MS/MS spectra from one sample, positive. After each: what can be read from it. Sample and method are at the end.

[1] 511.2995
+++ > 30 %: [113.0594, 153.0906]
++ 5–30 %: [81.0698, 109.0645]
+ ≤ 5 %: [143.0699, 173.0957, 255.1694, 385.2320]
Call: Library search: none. Formula: undetermined. Fragments with one fitting formula: 113.0594 C6H9O2+, 109.0645 C7H9O+, 81.0698 C6H9+. It comes off at 5.3 min.

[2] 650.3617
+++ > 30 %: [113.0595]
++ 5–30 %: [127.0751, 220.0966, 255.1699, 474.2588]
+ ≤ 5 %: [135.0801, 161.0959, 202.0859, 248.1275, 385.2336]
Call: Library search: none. Ranked ion formulas (unconfirmed): C33H52N3O10+ (94% of fragment height). Fragments with one fitting formula: 127.0751 C7H11O2+, 113.0595 C6H9O2+. It comes off at 5.4 min.

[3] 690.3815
+++ > 30 %: [113.0594 [C6H9O2+]]
++ 5–30 %: [89.0595, 133.0856, 161.0957 [C11H13O+], 291.1581 [C17H23O4+], 335.1843 [C19H27O5+]]
+ ≤ 5 %: [135.0800 [C9H11O+], 157.0856, 249.1478, 317.1736]
Call: [M+NH4]+ of C37H52O11; a weak lead is C=C(C)C(=O)OCCOCCOCCOCCOc1ccc(C(C)(C)c2ccc(OCCOCCOCCOC(=O)C(=C)C)cc2)cc1 or something close to it. It comes off at 5.4 min.
Candidates for C37H52O11 [M+NH4]+, with the chance of each: 0.31 C=C(C)C(=O)OCCOCCOCCOCCOc1ccc(C(C)(C)c2ccc(OCCOCCOCCOC(=O)C(=C)C)cc2)cc1; 0.69 other

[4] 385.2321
+++ > 30 %: [88.0391 [C3H6NO2+], 113.0593 [C6H9O2+], 255.1694 [C13H23N2O3+], 385.2324 [C19H33N2O6+ (precursor)]]
++ 5–30 %: [212.1638 [C12H22NO2+]]
+ ≤ 5 %: [131.0699, 192.1013]
Call: [M+H]+ of C19H32N2O6; a weak lead is C=C(C)C(=O)OCCOC(=O)NC1CC(C)(C)CC(C)(CNC(=O)OC)C1 or something close to it. Class: Carboxylic acids and derivatives. It comes off at 5.5 min.
Candidates for C19H32N2O6 [M+H]+, with the chance of each: 0.41 C=C(C)C(=O)OCCOC(=O)NC1CC(C)(C)CC(C)(CNC(=O)OC)C1; 0.08 C=C(C)C(=O)OCCOC(=O)NCC1(C)CC(NC(=O)OC)CC(C)(C)C1 (in silico); 0.51 other

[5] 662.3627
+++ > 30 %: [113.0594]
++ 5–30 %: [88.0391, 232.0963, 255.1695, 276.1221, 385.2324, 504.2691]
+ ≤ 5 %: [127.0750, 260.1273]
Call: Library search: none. Ranked ion formulas (unconfirmed): C34H52N3O10+ (100% of fragment height). Fragments with one fitting formula: 113.0594 C6H9O2+, 88.0391 C3H6NO2+. It comes off at 5.6 min.

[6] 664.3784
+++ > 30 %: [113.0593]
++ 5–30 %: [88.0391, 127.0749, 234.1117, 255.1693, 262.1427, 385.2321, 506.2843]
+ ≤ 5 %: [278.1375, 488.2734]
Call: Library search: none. Ranked ion formulas (unconfirmed): C34H54N3O10+ (100% of fragment height). Fragments with one fitting formula: 127.0749 C7H11O2+, 113.0593 C6H9O2+, 88.0391 C3H6NO2+. It comes off at 5.6 min.

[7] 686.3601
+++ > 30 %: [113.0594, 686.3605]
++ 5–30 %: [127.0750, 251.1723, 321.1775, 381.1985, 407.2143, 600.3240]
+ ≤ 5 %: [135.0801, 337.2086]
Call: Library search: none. Ranked ion formulas (unconfirmed): C34H53N3NaO10+ (97% of fragment height). If right, neutral C34H53N3O10, [M+Na]+. Under C34H53N3NaO10+: fragment formulas: 407.2143 C19H32N2NaO6+, 381.1985 C17H30N2NaO6+, 337.2086 C16H30N2NaO4+, 321.1775 C15H26N2NaO4+, 251.1723 C12H24N2NaO2+, 135.0801 C9H11O+, 127.0750 C7H11O2+, 113.0594 C6H9O2+. It comes off at 5.6 min.

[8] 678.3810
+++ > 30 %: [101.0595 [C5H9O2+], 113.0594 [C6H9O2+]]
++ 5–30 %: [89.0596 [C4H9O2+], 121.0645 [C8H9O+], 127.0749 [C7H11O2+], 133.0855 [C6H13O3+], 135.0801 [C9H11O+], 143.0699 [C7H11O3+], 161.0957 [C11H13O+], 291.1581 [C17H23O4+]]
Call: C36H56NO11+; most likely C36H52O11 as [M+NH4]+. No structure assigned. Class: Benzene and substituted derivatives. It comes off at 5.7 min.

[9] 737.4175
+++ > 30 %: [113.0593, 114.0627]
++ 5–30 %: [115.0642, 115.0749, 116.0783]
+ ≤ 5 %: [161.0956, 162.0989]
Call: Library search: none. Formula: undetermined. Fragments with one fitting formula: 115.0749 C6H11O2+, 113.0593 C6H9O2+. It comes off at 5.8 min.

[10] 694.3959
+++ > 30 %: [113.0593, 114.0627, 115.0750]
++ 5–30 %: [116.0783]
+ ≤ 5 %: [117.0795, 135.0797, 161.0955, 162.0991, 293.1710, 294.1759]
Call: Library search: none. Formula: undetermined. Fragments with one fitting formula: 115.0750 C6H11O2+, 113.0593 C6H9O2+. It comes off at 5.9 min.

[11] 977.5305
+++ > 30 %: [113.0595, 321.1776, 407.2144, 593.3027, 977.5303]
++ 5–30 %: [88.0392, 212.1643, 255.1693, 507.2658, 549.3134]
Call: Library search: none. Formula: undetermined. Fragments with one fitting formula: 113.0595 C6H9O2+, 88.0392 C3H6NO2+. It comes off at 5.9 min.

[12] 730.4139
+++ > 30 %: [113.0595 [C6H9O2+], 153.0907 [C9H13O2+]]
++ 5–30 %: [79.0542 [C6H7+], 81.0699 [C6H9+], 109.0646 [C7H9O+], 161.0957 [C11H13O+]]
+ ≤ 5 %: [135.0801, 201.0901 [C13H13O2+], 291.1582 [C17H23O4+], 335.1845]
Call: Best ion formula, uncertain: C40H60NO11+. It comes off at 6.2 min.
Candidates, with the chance of each: 0.30 Eribulin, C=C1CC2CCC34CC5OC6C(OC7CCC(CC(=O)CC8C(CC9OC(CCC1O2)CC(C)C9=C)OC(CC(O)CN)C8OC)OC7C6O3)C5O4 as [M+H]+; 0.10 C=C1CC2CCC34CC5OC6C(OC7CCC(CC(=O)CC8C(CC9OC(CCC1O2)CC(C)C9=C)OC(CC(O)CN)C8CO)OC7C6O3)C5O4 as [M+H]+; 0.07 C=C1CC2CCC34CC5OC6C(OC7CCC(CC(=O)CC8C(CC9OC(CCC1O2)CC(C)C9=C)OC(CC(N)CO)C8OC)OC7C6O3)C5O4 as [M+H]+; 0.06 C=C1CC2CCC34CC5OC6C(OC7CCC(CC(=O)CC8C(CC9OC(CCC1O2)CC(C)C9=C)OC(CC1CO1)C8OC)OC7C6O3)C5O4 as [M+NH4]+; 0.47 other

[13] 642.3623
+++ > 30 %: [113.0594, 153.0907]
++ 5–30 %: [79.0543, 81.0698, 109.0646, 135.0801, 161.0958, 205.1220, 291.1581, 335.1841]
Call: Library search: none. Ranked ion formulas (unconfirmed): C36H52NO9+ (100% of fragment height). Under C36H52NO9+: peaks explained: 335.1841 C19H27O5+, 291.1581 C17H23O4+, 205.1220 C13H17O2+, 161.0958 C11H13O+, 153.0907 C9H13O2+, 135.0801 C9H11O+, 113.0594 C6H9O2+, 109.0646 C7H9O+, 81.0698 C6H9+, 79.0543 C6H7+. It comes off at 6.3 min.

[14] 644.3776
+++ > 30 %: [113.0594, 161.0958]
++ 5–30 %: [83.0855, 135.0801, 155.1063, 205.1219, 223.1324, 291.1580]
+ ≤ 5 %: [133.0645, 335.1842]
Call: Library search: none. Ranked ion formulas (unconfirmed): C36H54NO9+ (100% of fragment height). If right, neutral C36H50O9, [M+NH4]+. Under C36H54NO9+: peaks explained: 291.1580 C17H23O4+, 223.1324 C13H19O3+, 205.1219 C13H17O2+, 161.0958 C11H13O+, 155.1063 C9H15O2+, 135.0801 C9H11O+, 113.0594 C6H9O2+, 83.0855 C6H11+. It comes off at 6.3 min.

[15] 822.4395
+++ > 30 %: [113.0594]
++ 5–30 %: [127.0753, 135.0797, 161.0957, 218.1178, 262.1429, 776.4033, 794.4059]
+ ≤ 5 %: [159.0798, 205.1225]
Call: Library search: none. Formula: undetermined. Fragments with one fitting formula: 127.0753 C7H11O2+, 113.0594 C6H9O2+. It comes off at 6.5 min.

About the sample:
Source: Homo sapiens
MS platform: Q Exactive
Material: tooth powder
Clinical group: no disease reported
Method: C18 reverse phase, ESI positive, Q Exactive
Extract: methanol-water (1:1)
Project: phase2 1000 teeth
Tags: Teeth, Stains
MassIVE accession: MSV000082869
